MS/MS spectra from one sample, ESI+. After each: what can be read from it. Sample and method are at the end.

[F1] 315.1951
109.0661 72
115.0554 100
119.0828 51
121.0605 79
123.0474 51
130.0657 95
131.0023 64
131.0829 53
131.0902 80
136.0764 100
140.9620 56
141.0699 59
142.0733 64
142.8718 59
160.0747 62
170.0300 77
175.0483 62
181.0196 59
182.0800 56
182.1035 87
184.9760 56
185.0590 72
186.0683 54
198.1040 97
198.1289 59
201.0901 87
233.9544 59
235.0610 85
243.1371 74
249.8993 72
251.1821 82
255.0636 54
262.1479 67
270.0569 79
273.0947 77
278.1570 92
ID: Tentative composition C20H27O3+. Much of the strong signal is not assigned to this ion. Observed at 3.4 min. Collision energy 15.

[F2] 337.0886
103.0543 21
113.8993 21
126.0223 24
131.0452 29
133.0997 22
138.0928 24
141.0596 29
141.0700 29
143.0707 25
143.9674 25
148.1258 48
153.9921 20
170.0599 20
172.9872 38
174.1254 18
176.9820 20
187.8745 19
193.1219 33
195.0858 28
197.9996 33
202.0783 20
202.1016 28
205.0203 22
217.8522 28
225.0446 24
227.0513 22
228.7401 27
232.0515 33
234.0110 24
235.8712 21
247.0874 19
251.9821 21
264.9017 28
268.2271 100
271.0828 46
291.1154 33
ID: Low-mass fragments fit 141.0700 C11H9+, 138.0928 C8H12NO+, 103.0543 C8H7+. Observed at 3.8 min. Collision energy 15.

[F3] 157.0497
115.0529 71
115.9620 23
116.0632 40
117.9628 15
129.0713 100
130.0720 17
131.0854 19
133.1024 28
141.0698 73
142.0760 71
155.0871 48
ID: Tentative composition C7H9O4+. May be an in-source fragment. Much of the strong signal is not assigned to this ion. Observed at 6.3 min. Collision energy 15.

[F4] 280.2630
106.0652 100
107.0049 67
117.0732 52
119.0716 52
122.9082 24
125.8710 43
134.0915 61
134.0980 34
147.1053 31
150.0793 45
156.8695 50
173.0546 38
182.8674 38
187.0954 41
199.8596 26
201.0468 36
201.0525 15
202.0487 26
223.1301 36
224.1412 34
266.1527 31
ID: No annotation. Observed at 8.4 min. Collision energy 15.

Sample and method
Mass spectrometer: Waters SYNAPT G2-S
